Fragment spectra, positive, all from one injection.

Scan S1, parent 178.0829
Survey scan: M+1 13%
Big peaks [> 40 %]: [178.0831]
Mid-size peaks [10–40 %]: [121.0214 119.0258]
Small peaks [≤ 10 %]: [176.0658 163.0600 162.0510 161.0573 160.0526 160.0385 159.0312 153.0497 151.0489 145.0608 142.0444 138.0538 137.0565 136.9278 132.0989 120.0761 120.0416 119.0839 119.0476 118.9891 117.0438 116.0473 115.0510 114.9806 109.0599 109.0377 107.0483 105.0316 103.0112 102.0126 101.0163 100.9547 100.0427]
Small ions: 119.0839 C9H11+, 117.0438 C7H5N2+. No confident formula. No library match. Retention time: 101 s. CE 12.

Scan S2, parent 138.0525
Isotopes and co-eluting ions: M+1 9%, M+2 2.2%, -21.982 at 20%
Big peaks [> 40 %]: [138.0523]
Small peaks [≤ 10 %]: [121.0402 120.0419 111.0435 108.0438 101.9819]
Losses from the precursor: H2O to 120.0419. Small ions: 111.0435 C6H7O2+, 108.0438 C6H6NO+. No confident formula. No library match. Retention time: 143 s. CE 9.

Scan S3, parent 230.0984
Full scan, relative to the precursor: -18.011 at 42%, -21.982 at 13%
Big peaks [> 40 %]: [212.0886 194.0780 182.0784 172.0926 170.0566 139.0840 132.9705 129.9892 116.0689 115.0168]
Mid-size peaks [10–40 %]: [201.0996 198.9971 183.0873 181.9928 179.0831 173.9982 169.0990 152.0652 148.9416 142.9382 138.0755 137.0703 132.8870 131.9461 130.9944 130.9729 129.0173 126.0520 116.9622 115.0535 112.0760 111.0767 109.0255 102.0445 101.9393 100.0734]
Best ion formula, uncertain: C13H13N2O2+. What was isolated is the M+1 isotope of that ion. Retention time: 98 s. CE 16.

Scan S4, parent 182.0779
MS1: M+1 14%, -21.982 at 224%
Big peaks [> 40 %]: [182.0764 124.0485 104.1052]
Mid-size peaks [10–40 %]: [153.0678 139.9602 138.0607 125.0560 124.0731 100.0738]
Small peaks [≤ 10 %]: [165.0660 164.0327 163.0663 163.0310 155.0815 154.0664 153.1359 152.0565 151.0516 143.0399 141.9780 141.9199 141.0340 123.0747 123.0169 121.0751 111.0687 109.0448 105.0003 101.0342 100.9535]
The ion is C7H13NNaO3+. Another ion of the same compound would help confirm this. Retention time: 96 s. CE 12.1.

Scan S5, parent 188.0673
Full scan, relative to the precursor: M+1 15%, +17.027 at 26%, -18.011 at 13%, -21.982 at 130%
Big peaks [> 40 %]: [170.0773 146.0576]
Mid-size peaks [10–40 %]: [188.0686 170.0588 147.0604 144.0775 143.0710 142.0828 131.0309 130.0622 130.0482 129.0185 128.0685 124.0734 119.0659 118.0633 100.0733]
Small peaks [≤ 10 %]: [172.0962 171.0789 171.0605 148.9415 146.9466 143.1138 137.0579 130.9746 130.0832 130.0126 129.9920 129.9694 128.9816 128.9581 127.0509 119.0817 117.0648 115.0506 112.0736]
Losses from the precursor: C2H2O to 146.0576, CO2 to 144.0775. Small ions: 118.0633 C8H8N+, 117.0648 C4H9N2O2+. No confident formula. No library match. Retention time: 98 s. CE 13.

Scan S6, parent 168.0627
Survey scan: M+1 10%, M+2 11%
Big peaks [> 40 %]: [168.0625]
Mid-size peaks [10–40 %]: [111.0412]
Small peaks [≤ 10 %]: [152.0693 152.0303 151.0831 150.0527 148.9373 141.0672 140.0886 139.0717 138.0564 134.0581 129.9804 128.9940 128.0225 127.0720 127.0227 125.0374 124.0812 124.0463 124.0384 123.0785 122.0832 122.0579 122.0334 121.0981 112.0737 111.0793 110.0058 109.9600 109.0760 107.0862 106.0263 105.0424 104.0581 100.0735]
Best ion formula, uncertain: C6H11NNaO3+. Another ion of the same compound would help confirm this. Retention time: 97 s. CE 11.

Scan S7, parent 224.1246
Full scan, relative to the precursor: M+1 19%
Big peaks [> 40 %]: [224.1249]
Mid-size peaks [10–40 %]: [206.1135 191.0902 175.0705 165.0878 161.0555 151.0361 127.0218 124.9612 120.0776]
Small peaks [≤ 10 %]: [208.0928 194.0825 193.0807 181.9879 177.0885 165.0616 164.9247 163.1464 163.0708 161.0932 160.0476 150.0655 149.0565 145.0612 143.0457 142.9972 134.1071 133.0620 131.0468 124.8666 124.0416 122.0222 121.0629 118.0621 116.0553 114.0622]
Losses from the precursor: H2O to 206.1135, C3H9NO2 to 133.0620. Formula candidates: C10H19NNaO3+ 0.10. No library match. Retention time: 140 s. CE 15.

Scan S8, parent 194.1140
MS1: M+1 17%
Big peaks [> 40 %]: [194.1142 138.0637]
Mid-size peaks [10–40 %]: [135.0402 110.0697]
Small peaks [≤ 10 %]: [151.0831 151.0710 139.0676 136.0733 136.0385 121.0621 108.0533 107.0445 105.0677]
Best ion formula, uncertain: C9H17NNaO2+. Another ion of the same compound would help confirm this. Confidence 0.62. Retention time: 144 s. CE 13.
Peak assignments: m/z 135.0402 C6H8NaO2+; m/z 194.1142 C9H17NNaO2+ precursor

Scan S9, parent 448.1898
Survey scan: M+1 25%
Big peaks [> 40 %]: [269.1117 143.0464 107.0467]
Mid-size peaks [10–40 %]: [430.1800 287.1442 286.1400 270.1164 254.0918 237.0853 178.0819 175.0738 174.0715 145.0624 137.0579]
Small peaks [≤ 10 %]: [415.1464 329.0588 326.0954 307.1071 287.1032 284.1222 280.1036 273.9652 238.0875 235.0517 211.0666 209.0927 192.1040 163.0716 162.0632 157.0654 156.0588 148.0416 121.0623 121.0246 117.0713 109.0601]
Losses from the precursor: H2O to 430.1800. Formula candidates: C18H30N3O10+ 0.57. If right, neutral C18H29N3O10, [M+H]+. Under C18H30N3O10+: assigned ions: 430.1800 C18H28N3O9+, 286.1400 C17H20NO3+, 284.1222 C12H18N3O5+, 269.1117 C12H17N2O5+, 237.0853 C11H13N2O4+, 175.0738 C11H11O2+, 137.0579 C8H9O2+, 109.0601 C2H9N2O3+. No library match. Retention time: 131 s. CE 33.

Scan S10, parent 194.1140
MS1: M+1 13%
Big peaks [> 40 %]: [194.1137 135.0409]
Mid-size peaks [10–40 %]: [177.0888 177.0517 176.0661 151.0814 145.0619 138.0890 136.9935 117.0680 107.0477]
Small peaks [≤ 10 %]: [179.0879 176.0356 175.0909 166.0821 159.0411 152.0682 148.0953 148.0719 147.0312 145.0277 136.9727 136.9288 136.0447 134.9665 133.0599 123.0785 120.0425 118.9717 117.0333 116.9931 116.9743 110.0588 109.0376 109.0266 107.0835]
Losses from the precursor: C3H9N to 135.0409. Small ions: 148.0953 C6H14NO3+, 117.0680 C9H9+. No confident formula. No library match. Retention time: 97 s. CE 13.

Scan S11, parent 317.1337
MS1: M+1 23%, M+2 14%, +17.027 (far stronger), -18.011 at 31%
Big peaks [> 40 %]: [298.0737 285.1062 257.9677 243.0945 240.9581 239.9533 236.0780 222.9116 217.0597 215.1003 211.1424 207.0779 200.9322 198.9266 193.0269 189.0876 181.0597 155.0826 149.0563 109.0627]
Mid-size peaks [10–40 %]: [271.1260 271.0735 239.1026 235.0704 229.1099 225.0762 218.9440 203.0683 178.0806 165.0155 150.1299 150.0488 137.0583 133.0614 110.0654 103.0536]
Losses from the precursor: CH4O to 285.1062, C6H10O5 to 155.0826. Small ions: 103.0536 C8H7+. No confident formula. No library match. Retention time: 107 s. CE 23.

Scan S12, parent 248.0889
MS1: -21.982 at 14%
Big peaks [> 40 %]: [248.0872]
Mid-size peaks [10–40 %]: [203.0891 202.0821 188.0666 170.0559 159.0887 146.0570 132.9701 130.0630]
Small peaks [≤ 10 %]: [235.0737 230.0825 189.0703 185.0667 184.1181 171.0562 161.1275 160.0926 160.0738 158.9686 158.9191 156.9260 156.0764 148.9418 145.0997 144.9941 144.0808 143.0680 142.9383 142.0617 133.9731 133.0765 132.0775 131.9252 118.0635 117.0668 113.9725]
Small ions: 145.0997 C11H13+, 118.0635 C8H8N+. No confident formula. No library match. Retention time: 103 s. CE 17.

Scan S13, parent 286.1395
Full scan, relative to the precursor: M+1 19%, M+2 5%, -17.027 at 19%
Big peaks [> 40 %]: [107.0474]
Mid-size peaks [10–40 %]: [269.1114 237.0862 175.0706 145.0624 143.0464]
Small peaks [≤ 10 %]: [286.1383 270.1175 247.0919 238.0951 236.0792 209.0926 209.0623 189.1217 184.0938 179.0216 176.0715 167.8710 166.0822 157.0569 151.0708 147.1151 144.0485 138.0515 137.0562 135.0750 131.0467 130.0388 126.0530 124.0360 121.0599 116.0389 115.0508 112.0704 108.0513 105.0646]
Formula candidates: C15H21NNaO3+ 0.08. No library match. Retention time: 135 s. CE 20.

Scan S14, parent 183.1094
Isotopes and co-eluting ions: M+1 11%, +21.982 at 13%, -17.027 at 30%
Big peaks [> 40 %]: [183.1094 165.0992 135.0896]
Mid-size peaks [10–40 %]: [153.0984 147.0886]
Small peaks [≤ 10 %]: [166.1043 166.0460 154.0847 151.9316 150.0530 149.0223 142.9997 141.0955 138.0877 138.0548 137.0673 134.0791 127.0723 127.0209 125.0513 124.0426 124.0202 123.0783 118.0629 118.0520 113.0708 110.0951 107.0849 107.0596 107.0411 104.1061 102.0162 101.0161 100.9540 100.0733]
Losses from the precursor: H2O to 165.0992, CH2O to 153.0984, 2 H2O to 147.0886, C2H6O to 137.0673. Small ions: 135.0896 C8H11N2+, 104.1061 C5H14NO+. No confident formula. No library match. Retention time: 136 s. CE 12.

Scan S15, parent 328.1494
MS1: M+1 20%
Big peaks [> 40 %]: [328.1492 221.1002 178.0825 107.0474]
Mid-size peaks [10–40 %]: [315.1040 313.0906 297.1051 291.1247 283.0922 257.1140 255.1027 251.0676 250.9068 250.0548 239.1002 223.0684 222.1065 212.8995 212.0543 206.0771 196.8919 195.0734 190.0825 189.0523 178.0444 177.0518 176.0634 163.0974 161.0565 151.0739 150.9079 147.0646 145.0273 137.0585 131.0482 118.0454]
[M+Na]+ of C17H23NO4; best candidate, uncertain: Cetraxate, NCC1CCC(C(=O)Oc2ccc(CCC(=O)O)cc2)CC1. Confidence 0.58. Retention time: 155 s. CE 24.
Chance of each structure for C17H23NO4 [M+Na]+: Cetraxate, NCC1CCC(C(=O)Oc2ccc(CCC(=O)O)cc2)CC1 (58%); something else (42%)
Peak assignments: m/z 107.0474 C7H7O+; m/z 131.0482 C9H7O+; m/z 137.0585 C8H9O2+; m/z 145.0273 C9H5O2+; m/z 147.0646 C6H11O4+; m/z 151.0739 C9H11O2+; m/z 161.0565 C8H10NaO2+; m/z 163.0974 C10H13NO+•; m/z 177.0518 C8H10NaO3+; m/z 178.0825 C8H13NNaO2+; m/z 189.0523 C11H9O3+; m/z 190.0825 C9H13NNaO2+; m/z 206.0771 C9H13NNaO3+; m/z 283.0922 C15H16NaO4+; m/z 328.1492 C17H23NNaO4+ precursor

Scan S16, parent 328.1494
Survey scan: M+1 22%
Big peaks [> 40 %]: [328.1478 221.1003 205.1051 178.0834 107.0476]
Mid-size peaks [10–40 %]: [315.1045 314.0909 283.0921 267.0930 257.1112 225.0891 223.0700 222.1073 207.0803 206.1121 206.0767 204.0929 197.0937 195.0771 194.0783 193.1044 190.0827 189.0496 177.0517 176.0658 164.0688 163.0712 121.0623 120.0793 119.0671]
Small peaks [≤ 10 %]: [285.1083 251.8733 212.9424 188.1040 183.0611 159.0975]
[M+Na]+ of C17H23NO4; best candidate, uncertain: Cetraxate, NCC1CCC(C(=O)Oc2ccc(CCC(=O)O)cc2)CC1. Confidence 0.58. Retention time: 132 s. CE 24.
Chance of each structure for C17H23NO4 [M+Na]+: Cetraxate, NCC1CCC(C(=O)Oc2ccc(CCC(=O)O)cc2)CC1 (58%); something else (42%)
Peak assignments: m/z 107.0476 C7H7O+; m/z 120.0793 C8H10N+; m/z 121.0623 C6H10NaO+; m/z 163.0712 C8H12NaO2+; m/z 164.0688 C9H10NO2+; m/z 176.0658 C8H11NNaO2+; m/z 177.0517 C8H10NaO3+; m/z 178.0834 C8H13NNaO2+; m/z 183.0611 C7H12NaO4+; m/z 188.1040 C10H15NNaO+; m/z 189.0496 C9H10NaO3+; m/z 190.0827 C9H13NNaO2+; m/z 195.0771 C12H12NaO+; m/z 197.0937 C14H13O+; m/z 204.0929 C16H12+•; m/z 206.0767 C9H13NNaO3+; m/z 222.1073 C10H17NNaO3+; m/z 223.0700 C13H12NaO2+; m/z 225.0891 C15H13O2+; m/z 257.1112 C14H18NaO3+; m/z 283.0921 C15H16NaO4+; m/z 285.1083 C15H18NaO4+; m/z 328.1478 C17H23NNaO4+ precursor

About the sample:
Sample origin: Homo sapiens
Mass spectrometer: Agilent 6550 QTOF
Clinical group: unexplained infertility
Material: follicular fluid
Method: RPLC positive mode
Sample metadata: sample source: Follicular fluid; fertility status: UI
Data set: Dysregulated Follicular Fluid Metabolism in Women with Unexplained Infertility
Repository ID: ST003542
